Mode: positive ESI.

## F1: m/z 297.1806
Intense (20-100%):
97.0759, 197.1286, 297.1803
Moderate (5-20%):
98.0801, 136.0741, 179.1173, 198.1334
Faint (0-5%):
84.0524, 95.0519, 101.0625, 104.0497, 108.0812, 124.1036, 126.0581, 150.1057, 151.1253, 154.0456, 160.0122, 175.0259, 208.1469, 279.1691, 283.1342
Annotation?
Likely formula C15H24N2O4 ([M+H]+, ion C15H25N2O4+). Confidence 0.79. Retention time: 176 s.
Peaks: 97.0759 = C5H9N2+; 104.0497 = C7H6N+; 108.0812 = C7H10N+; 179.1173 = C10H15N2O+; 197.1286 = C10H17N2O2+; 279.1691 = C15H23N2O3+ (H2O lost); 297.1803 = C15H25N2O4+ (precursor)

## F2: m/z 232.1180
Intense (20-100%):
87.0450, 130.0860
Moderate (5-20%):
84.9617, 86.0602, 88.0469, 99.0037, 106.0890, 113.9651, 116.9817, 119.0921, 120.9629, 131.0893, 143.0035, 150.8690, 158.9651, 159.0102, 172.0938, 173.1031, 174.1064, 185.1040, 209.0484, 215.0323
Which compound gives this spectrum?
Likely formula C10H17NO5 ([M+H]+, ion C10H18NO5+). Confidence 0.73. Retention time: 181 s.
Structure candidates for C10H17NO5 [M+H]+, most likely first: 2-[acetyl(2-acetyloxyethyl)amino]ethyl acetate, CC(=O)OCCN(CCOC(C)=O)C(C)=O 40%; other 60%
Peaks: 86.0602 = C4H8NO+; 87.0450 = C4H7O2+; 116.9817 = C3HO5+; 130.0860 = C6H12NO2+

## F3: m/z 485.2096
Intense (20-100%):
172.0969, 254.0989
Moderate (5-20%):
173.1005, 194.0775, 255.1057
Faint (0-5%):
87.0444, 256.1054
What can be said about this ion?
Ion formula probably C20H34N2NaO10+. Confidence 0.89. Retention time: 181 s.
Peaks: 172.0969 = C8H14NO3+; 254.0989 = C10H17NNaO5+

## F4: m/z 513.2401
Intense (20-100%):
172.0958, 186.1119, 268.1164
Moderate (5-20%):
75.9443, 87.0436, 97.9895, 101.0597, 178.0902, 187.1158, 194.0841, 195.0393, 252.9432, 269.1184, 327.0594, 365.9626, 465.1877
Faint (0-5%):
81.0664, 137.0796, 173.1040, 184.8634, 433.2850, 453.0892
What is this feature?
Ion formula probably C22H38N2NaO10+. Confidence 0.78. Retention time: 216 s.
Peaks: 87.0436 = C4H7O2+; 101.0597 = C5H9O2+; 173.1040 = C9H14N2Na+; 186.1119 = C9H16NO3+; 195.0393 = C8H7N2O4+; 268.1164 = C11H19NNaO5+

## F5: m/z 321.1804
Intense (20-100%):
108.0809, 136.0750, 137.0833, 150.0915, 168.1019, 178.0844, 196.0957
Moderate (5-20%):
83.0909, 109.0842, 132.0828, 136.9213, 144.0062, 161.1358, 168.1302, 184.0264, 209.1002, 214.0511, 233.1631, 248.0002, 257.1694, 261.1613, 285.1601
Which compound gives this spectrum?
Likely formula C17H24N2O4 ([M+H]+, ion C17H25N2O4+). Confidence 0.84. Retention time: 254 s.
Peaks: 108.0809 = C7H10N+; 136.0750 = C8H10NO+; 137.0833 = C8H11NO+•; 150.0915 = C9H12NO+; 168.1019 = C9H14NO2+; 285.1601 = C17H21N2O2+ (2 H2O lost)

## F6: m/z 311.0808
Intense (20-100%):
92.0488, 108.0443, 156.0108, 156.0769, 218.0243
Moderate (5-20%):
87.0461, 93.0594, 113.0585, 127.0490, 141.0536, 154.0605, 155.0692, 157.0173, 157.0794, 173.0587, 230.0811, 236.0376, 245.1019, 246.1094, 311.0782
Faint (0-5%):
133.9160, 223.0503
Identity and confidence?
[M+H]+ of C12H14N4O4S, probably Sulfadimethoxine, COc1cc(NS(=O)(=O)c2ccc(N)cc2)nc(OC)n1. Confidence 0.76. Retention time: 254 s.
Structure candidates for C12H14N4O4S [M+H]+, most likely first: Sulfadimethoxine, COc1cc(NS(=O)(=O)c2ccc(N)cc2)nc(OC)n1 76%; sulphamoprine, COc1cc(OC)nc(NS(=O)(=O)c2ccc(N)cc2)n1 9%; Sulfadoxine, COc1ncnc(NS(=O)(=O)c2ccc(N)cc2)c1OC 5%; other 10%
Peaks: 92.0488 = C6H6N+ (*c1ccc(N)cc1); 108.0443 = C6H6NO+; 154.0605 = C6H8N3O2+ (*Nc1cc(OC)nc(OC)n1); 156.0108 = C6H6NO2S+ (*S(=O)(=O)c1ccc(N)cc1); 156.0769 = C6H10N3O2+ (*Nc1cc(OC)nc(OC)n1); 157.0173 = C4H5N4OS+; 173.0587 = C9H7N3O+•; 223.0503 = C5H11N4O4S+ (C7H4 lost); 236.0376 = C11H10NO3S+ (CH5N3O lost); 311.0782 = C12H15N4O4S+ (precursor)

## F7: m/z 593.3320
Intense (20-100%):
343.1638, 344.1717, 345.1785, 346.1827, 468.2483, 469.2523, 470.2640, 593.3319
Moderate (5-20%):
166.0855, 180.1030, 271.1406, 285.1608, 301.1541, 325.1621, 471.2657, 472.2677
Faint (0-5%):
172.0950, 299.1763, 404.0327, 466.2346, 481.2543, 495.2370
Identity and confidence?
Likely formula C33H44N4O6 ([M+H]+, ion C33H45N4O6+). Confidence 0.83. Retention time: 261 s.
Structure candidates for C33H44N4O6 [M+H]+, most likely first: CCC1=C(C)C(=O)NC1CC1=NC(=Cc2[nH]c(CC3NC(=O)C(CC)C3C)c(C)c2CCC(=O)O)C(CCC(=O)O)=C1C (in silico) 12%; CCC=C(C)C(Cc1[nH]c(C=C2N=C(CC3NC(=O)C(C)=C3CC)C(C)=C2CCC(=O)O)c(CCC(=O)O)c1C)NC=O 4%; other 84%
Peaks: 166.0855 = C9H12NO2+; 271.1406 = C11H19N4O4+; 285.1608 = C17H21N2O2+; 299.1763 = C18H23N2O2+; 301.1541 = C17H21N2O3+; 343.1638 = C19H23N2O4+; 344.1717 = C19H24N2O4+•; 345.1785 = C14H25N4O6+; 466.2346 = C26H32N3O5+; 468.2483 = C26H34N3O5+; 470.2640 = C26H36N3O5+; 593.3319 = C33H45N4O6+ (precursor)

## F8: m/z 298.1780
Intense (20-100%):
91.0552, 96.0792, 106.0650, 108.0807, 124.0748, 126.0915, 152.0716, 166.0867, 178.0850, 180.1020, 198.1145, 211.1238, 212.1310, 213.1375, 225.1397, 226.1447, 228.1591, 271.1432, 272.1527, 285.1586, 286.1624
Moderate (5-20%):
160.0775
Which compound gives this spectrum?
By mass alone: 166.0867 C9H12NO2+, 126.0915 C7H12NO+, 108.0807 C7H10N+, 106.0650 C7H8N+. No confident formula. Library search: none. Retention time: 262 s.

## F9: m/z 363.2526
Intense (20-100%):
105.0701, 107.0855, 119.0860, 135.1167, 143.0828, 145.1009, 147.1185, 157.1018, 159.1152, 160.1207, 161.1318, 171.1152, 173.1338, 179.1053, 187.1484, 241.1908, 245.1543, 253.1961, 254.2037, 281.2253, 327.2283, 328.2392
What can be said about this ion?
Composition C22H35O4+; not identified further. Retention time: 272 s.

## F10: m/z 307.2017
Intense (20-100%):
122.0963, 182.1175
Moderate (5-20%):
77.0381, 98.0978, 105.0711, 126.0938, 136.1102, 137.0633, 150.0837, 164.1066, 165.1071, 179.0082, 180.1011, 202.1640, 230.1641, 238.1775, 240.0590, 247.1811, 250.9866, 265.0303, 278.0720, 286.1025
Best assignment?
Likely formula C17H26N2O3 ([M+H]+, ion C17H27N2O3+). Confidence 0.80. Retention time: 278 s.
Peaks: 77.0381 = C6H5+; 122.0963 = C8H12N+; 164.1066 = C10H14NO+; 180.1011 = C10H14NO2+; 182.1175 = C10H16NO2+; 247.1811 = C15H23N2O+ (C2H4O2 lost)

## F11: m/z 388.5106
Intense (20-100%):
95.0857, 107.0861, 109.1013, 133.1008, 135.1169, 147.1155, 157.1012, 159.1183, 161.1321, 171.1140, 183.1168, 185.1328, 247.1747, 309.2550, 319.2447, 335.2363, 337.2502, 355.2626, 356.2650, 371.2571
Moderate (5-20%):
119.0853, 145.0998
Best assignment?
By mass alone: 161.1321 C12H17+, 157.1012 C12H13+, 135.1169 C10H15+, 133.1008 C10H13+, 119.0853 C9H11+, 109.1013 C8H13+, 107.0861 C8H11+, 95.0857 C7H11+. No confident formula. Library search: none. Retention time: 291 s.

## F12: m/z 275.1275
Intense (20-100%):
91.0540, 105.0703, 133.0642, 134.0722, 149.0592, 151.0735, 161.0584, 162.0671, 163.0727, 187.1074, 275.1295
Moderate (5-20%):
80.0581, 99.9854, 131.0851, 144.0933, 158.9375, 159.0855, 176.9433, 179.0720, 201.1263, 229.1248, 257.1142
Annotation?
Composition C16H19O4+; not identified further. Retention time: 297 s.

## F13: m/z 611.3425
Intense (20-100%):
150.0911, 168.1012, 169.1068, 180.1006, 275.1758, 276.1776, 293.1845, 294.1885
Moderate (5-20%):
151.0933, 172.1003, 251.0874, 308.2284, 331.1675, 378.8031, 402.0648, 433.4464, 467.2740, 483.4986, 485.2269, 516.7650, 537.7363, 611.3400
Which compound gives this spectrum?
No confident formula. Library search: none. Retention time: 299 s.

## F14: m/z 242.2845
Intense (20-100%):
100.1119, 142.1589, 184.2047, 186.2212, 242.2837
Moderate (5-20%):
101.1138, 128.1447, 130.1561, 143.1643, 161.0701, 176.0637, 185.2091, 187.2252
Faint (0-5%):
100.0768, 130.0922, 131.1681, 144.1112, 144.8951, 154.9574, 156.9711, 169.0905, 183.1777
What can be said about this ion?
Composition C16H36N+; not identified further. A better scan would help confirm this. Confidence 0.97. Retention time: 300 s.
Peaks: 100.1119 = C6H14N+; 142.1589 = C9H20N+; 186.2212 = C12H28N+ (C4H8 lost); 242.2837 = C16H36N+ (precursor)

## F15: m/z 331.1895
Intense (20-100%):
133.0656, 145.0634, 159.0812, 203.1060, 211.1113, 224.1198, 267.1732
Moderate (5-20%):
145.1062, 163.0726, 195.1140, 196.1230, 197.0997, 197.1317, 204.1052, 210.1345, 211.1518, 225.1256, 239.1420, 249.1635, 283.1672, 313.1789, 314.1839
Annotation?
[M+H]+ of C20H26O4; a weak lead is 15-Hydroxy-7-oxodehydroabietic acid, CC(C)(O)c1ccc2c(c1)C(=O)CC1C(C)(C(=O)O)CCCC21C or something close to it. Confidence 0.67. Retention time: 307 s.
Structure candidates for C20H26O4 [M+H]+, most likely first: 15-Hydroxy-7-oxodehydroabietic acid, CC(C)(O)c1ccc2c(c1)C(=O)CC1C(C)(C(=O)O)CCCC21C 30%; other 70%
Peaks: 133.0656 = C9H9O+; 159.0812 = C11H11O+; 197.1317 = C15H17+; 203.1060 = C13H15O2+; 211.1113 = C15H15O+; 224.1198 = C16H16O+•; 239.1420 = C17H19O+ (C3H8O3 lost); 249.1635 = C19H21+ (CH6O4 lost); 267.1732 = C19H23O+ (CH2O2 + H2O lost); 313.1789 = C20H25O3+ (H2O lost)

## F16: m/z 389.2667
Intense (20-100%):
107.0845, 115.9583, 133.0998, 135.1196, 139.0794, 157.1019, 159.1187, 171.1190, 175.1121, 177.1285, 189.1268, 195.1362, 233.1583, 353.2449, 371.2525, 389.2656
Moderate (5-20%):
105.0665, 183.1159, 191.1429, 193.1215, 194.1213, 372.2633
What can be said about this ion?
Losses from the precursor: 2 H2O to 353.2449. By mass alone: 157.1019 C12H13+. No confident formula. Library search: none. Retention time: 322 s.

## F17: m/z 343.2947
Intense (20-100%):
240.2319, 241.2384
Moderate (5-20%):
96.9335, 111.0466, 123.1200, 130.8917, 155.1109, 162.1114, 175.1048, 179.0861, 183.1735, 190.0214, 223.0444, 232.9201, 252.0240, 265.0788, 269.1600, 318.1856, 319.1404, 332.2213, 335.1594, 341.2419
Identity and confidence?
Ion formula probably C19H39N2O3+. Confidence 0.89. Retention time: 324 s.
Peaks: 183.1735 = C12H23O+; 240.2319 = C15H30NO+

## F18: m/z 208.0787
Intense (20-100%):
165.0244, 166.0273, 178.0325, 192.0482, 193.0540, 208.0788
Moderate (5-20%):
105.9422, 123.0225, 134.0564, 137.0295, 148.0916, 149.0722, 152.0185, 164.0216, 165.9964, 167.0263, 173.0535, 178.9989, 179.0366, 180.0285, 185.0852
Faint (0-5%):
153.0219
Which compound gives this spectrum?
Likely formula C11H13NOS ([M+H]+, ion C11H14NOS+). A better scan would help confirm this. Confidence 0.77. Retention time: 326 s.
Peaks: 165.0244 = C8H7NOS+•; 178.0325 = C9H8NOS+ (C2H6 lost); 192.0482 = C10H10NOS+ (CH4 lost); 208.0788 = C11H14NOS+ (precursor)

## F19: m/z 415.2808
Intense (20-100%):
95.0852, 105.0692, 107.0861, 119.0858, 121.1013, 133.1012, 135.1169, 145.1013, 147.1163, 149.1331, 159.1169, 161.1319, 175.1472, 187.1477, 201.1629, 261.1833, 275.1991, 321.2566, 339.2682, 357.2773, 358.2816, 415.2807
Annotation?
[M+Na]+ of C24H40O4; probably ChenoDeoxyCholic acid, CC(CCC(=O)O)C1CCC2C3C(O)CC4CC(O)CCC4(C)C3CCC12C or a near isomer. Confidence 0.90. Retention time: 334 s.
Structure candidates for C24H40O4 [M+Na]+, most likely first: Deoxycholic acid, CC(CCC(=O)O)C1CCC2C3CCC4CC(O)CCC4(C)C3CC(O)C12C 30%; ChenoDeoxyCholic acid, CC(CCC(=O)O)C1CCC2C3C(O)CC4CC(O)CCC4(C)C3CCC12C 6%; CC(CCC(=O)O)C1CCC2C3CCC4CC(O)CCC4(C)C3C(O)CC12C 5%; Hyodeoxycholic acid, CC(CCC(=O)O)C1CCC2C3CC(O)C4CC(O)CCC4(C)C3CCC12C 3%; other 56%
Peaks: 95.0852 = C7H11+; 105.0692 = C8H9+; 107.0861 = C8H11+; 119.0858 = C9H11+; 121.1013 = C9H13+; 133.1012 = C10H13+; 135.1169 = C10H15+; 145.1013 = C11H13+; 147.1163 = C11H15+; 149.1331 = C11H17+; 159.1169 = C12H15+; 161.1319 = C12H17+; 175.1472 = C13H19+; 187.1477 = C14H19+; 201.1629 = C15H21+; 261.1833 = C15H26NaO2+; 275.1991 = C16H28NaO2+; 339.2682 = C24H35O+ (H5NaO3 lost); 415.2807 = C24H40NaO4+ (precursor)

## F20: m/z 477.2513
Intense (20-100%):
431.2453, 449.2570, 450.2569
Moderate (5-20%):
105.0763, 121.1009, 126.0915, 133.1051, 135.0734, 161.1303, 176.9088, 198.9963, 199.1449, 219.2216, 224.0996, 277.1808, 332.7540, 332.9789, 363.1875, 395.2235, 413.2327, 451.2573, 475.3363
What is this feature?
Losses from the precursor: CO to 449.2570, CH2O2 to 431.2453. By mass alone: 126.0915 C7H12NO+, 121.1009 C9H13+. No confident formula. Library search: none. Retention time: 338 s.

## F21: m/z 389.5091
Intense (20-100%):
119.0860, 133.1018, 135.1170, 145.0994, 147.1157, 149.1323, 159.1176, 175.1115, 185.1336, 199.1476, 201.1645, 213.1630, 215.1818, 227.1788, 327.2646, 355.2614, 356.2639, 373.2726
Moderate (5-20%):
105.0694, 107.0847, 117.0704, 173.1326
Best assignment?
By mass alone: 173.1326 C13H17+, 159.1176 C12H15+, 149.1323 C11H17+, 135.1170 C10H15+, 133.1018 C10H13+, 119.0860 C9H11+, 117.0704 C9H9+, 107.0847 C8H11+, 105.0694 C8H9+. No confident formula. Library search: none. Retention time: 340 s.

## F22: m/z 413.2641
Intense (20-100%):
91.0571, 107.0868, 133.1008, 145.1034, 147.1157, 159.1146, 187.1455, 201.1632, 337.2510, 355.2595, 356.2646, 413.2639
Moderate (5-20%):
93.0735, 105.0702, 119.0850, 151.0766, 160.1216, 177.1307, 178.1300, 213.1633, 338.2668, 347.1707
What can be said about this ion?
Ion formula probably C24H38NaO4+. A better scan would help confirm this. Retention time: 346 s.

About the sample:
Organism: Rattus norvegicus
Instrument: maXis
Material: feces
Method: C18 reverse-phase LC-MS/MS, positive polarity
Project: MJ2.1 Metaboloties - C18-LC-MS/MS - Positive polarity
Tags: MJ2.1 metabolites
